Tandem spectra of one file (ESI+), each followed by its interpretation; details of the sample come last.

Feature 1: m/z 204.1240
75.0458	5
85.0295	5	C4H5O2+
86.0961	29	C5H12N+
101.0193	4
102.0550	7	C4H8NO2+
111.0247	4
115.9385	6
118.0574	3
129.0371	7
132.0740	6
132.1044	6
133.1067	4
146.0721	4
147.1213	6
148.0805	2
155.1799	4
156.0204	2
158.0914	7
158.1182	100	C8H16NO2+
159.1216	20
176.0767	6
186.1108	3
204.1235	54	precursor
-> Ion formula C9H18NO4+; adduct and structure open. Likely class: Carboxylic acids and derivatives. This scan alone may not settle the call. Elutes at 3.7 min.

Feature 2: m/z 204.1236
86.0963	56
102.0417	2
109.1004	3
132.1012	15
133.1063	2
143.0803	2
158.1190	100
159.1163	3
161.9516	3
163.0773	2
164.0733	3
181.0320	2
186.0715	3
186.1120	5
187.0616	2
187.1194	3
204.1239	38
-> Ion formula C9H18NO4+; adduct and structure open. This scan alone may not settle the call. Elutes at 3.8 min.

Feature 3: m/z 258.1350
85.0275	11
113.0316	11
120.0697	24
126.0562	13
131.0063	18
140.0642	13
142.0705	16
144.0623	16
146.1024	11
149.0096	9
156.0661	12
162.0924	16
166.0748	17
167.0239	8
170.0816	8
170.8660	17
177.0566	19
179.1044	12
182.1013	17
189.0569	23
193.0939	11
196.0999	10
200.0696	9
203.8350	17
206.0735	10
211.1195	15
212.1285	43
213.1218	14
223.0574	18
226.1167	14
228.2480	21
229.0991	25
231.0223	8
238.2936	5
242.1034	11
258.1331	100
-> Best ion formula, uncertain: C12H20NO5+. This scan alone may not settle the call. Elutes at 3.8 min.

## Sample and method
Species: Mus musculus
Acquired on: maXis
Study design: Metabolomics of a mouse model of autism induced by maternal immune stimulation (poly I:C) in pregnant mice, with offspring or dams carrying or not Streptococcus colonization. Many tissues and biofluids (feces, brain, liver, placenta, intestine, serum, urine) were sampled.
Treatment: saline, Streptococcus
Material: liver
Data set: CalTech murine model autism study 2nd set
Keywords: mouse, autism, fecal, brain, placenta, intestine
